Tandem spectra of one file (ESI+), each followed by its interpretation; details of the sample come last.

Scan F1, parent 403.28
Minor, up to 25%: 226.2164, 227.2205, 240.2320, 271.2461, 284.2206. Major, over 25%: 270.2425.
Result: No confident match or formula. It comes off at 8.3 min.

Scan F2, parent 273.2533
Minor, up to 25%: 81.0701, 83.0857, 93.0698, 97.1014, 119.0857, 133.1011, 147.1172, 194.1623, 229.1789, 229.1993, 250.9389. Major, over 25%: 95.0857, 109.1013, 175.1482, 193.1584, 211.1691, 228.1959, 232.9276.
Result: Low-mass fragments fit 97.1014 C7H13+, 83.0857 C6H11+. It comes off at 8.3 min.

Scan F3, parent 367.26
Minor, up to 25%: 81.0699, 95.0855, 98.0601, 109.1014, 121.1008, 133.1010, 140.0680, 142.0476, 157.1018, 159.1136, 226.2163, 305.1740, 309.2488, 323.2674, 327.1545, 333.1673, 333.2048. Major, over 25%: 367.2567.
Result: Low-mass fragments fit 157.1018 C12H13+, 133.1010 C10H13+, 121.1008 C9H13+, 109.1014 C8H13+, 98.0601 C5H8NO+, 95.0855 C7H11+, 81.0699 C6H9+. It comes off at 8.3 min.

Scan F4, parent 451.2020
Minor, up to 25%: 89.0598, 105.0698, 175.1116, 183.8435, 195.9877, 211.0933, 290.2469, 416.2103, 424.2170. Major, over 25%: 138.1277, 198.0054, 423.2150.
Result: Low-mass fragments fit 138.1277 C9H16N+, 105.0698 C8H9+, 89.0598 C4H9O2+. It comes off at 8.3 min.

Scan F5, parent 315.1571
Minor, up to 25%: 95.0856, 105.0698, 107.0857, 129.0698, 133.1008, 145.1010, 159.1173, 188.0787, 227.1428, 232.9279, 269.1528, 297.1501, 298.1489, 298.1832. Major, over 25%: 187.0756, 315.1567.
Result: Low-mass fragments fit 159.1173 C12H15+, 145.1010 C11H13+, 129.0698 C10H9+, 107.0857 C8H11+, 105.0698 C8H9+, 95.0856 C7H11+. It comes off at 8.4 min.

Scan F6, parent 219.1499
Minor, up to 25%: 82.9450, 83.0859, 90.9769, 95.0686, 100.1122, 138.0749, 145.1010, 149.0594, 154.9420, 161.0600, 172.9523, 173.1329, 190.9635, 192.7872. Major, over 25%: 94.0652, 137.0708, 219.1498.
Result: Low-mass fragments fit 100.1122 C6H14N+, 94.0652 C6H8N+, 83.0859 C6H11+. It comes off at 8.4 min.

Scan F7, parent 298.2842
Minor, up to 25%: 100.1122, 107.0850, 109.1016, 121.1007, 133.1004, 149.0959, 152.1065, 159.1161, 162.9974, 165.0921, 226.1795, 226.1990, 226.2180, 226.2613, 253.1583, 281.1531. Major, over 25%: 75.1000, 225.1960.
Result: Low-mass fragments fit 109.1016 C8H13+, 100.1122 C6H14N+. It comes off at 8.4 min.

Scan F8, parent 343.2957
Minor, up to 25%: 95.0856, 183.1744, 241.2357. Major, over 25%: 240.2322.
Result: No confident match or formula. It comes off at 8.6 min.

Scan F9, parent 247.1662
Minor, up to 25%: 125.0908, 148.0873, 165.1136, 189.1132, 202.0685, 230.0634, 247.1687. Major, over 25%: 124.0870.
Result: Possibly a dimer of the ion at 124.0870. Low-mass fragments fit 124.0870 C6H10N3+. It comes off at 8.7 min.

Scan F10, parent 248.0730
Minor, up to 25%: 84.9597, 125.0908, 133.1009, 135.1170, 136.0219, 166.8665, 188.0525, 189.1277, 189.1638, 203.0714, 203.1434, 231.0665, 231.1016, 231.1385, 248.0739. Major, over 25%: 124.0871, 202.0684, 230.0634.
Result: No annotation. It comes off at 8.7 min.

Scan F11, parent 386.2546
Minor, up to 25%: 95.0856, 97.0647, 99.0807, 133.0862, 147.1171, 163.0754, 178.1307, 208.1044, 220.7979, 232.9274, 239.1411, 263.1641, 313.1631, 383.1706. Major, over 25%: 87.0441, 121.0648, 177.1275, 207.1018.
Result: Low-mass fragments fit 133.0862 C6H13O3+, 121.0648 C8H9O+, 87.0441 C4H7O2+. It comes off at 8.8 min.

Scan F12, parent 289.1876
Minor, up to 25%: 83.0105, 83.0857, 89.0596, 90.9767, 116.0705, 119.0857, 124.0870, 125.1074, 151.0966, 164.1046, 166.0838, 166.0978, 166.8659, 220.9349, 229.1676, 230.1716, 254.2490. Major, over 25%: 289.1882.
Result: Low-mass fragments fit 124.0870 C6H10N3+, 83.0857 C6H11+. It comes off at 8.9 min.

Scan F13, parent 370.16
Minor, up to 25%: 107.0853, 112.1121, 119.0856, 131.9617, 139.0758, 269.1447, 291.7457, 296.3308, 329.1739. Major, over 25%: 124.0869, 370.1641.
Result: Low-mass fragments fit 124.0869 C6H10N3+, 119.0856 C9H11+, 107.0853 C8H11+. It comes off at 9.0 min.

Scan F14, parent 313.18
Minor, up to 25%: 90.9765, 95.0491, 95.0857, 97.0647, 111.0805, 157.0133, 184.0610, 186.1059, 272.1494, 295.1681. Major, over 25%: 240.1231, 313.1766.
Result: Low-mass fragments fit 111.0805 C7H11O+, 97.0647 C6H9O+, 95.0857 C7H11+. It comes off at 9.0 min.

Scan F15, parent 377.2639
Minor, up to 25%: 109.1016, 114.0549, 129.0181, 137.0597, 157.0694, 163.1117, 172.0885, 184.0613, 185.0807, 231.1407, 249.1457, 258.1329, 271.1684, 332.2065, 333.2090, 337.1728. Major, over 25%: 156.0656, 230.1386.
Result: Low-mass fragments fit 156.0656 C7H10NO3+, 114.0549 C5H8NO2+. It comes off at 9.0 min.

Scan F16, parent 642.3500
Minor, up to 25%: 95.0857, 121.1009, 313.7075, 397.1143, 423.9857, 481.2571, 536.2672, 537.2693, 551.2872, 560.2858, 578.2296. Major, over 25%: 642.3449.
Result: Low-mass fragments fit 121.1009 C9H13+, 95.0857 C7H11+. It comes off at 9.1 min.

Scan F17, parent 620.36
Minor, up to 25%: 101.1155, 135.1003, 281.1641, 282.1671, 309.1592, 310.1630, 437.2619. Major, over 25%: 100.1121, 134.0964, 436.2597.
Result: Low-mass fragments fit 134.0964 C9H12N+, 100.1121 C6H14N+. It comes off at 9.1 min.

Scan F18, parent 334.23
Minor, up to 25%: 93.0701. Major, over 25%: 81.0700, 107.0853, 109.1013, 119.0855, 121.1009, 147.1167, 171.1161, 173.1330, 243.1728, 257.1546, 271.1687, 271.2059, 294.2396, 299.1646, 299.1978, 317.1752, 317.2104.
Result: Low-mass fragments fit 173.1330 C13H17+, 171.1161 C13H15+, 147.1167 C11H15+, 121.1009 C9H13+, 119.0855 C9H11+, 109.1013 C8H13+, 107.0853 C8H11+, 93.0701 C7H9+, 81.0700 C6H9+. It comes off at 9.1 min.

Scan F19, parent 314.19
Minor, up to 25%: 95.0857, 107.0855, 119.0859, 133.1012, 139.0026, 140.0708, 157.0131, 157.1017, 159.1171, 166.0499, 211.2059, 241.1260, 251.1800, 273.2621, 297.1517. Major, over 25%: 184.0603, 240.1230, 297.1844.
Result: Low-mass fragments fit 159.1171 C12H15+, 133.1012 C10H13+, 107.0855 C8H11+, 95.0857 C7H11+. It comes off at 9.1 min.

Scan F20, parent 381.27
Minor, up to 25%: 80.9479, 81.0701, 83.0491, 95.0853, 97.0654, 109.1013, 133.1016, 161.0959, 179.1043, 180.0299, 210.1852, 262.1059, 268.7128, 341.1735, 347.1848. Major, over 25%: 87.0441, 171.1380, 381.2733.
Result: Low-mass fragments fit 171.1380 C10H19O2+, 87.0441 C4H7O2+. It comes off at 9.2 min.

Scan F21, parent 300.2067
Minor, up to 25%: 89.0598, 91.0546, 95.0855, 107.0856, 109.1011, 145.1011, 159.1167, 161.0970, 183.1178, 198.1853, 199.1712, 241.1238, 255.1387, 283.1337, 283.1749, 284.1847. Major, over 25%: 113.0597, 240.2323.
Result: Low-mass fragments fit 145.1011 C11H13+, 109.1011 C8H13+, 95.0855 C7H11+, 91.0546 C7H7+. It comes off at 9.2 min.

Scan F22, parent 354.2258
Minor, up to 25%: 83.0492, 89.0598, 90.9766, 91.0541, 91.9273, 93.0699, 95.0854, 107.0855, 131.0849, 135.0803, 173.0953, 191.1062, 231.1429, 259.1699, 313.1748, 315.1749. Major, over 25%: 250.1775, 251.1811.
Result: Low-mass fragments fit 131.0849 C10H11+, 107.0855 C8H11+, 95.0854 C7H11+, 93.0699 C7H9+, 91.0541 C7H7+, 89.0598 C4H9O2+, 83.0492 C5H7O+. It comes off at 9.2 min.

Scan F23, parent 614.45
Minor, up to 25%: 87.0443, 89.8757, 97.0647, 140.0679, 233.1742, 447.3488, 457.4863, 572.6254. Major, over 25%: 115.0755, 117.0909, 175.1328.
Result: Low-mass fragments fit 115.0755 C6H11O2+, 87.0443 C4H7O2+. It comes off at 9.3 min.

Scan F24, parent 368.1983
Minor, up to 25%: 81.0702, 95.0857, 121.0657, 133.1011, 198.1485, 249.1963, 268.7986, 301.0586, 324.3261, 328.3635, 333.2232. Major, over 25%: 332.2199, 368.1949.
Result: Low-mass fragments fit 133.1011 C10H13+, 95.0857 C7H11+, 81.0702 C6H9+. It comes off at 9.3 min.

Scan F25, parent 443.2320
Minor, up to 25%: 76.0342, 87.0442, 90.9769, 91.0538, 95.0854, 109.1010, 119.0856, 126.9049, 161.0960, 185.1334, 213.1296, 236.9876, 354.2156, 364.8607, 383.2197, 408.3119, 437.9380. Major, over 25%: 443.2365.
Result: Low-mass fragments fit 119.0856 C9H11+, 109.1010 C8H13+, 95.0854 C7H11+, 91.0538 C7H7+, 87.0442 C4H7O2+. It comes off at 9.3 min.

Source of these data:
Source given for the study: environmental samples
Instrument: Q Exactive
Preparation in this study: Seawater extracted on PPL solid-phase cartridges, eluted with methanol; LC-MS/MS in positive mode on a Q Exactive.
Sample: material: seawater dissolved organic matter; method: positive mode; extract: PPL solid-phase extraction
Data set: Marine DOM Hawaii K-Bay Survey
Tags: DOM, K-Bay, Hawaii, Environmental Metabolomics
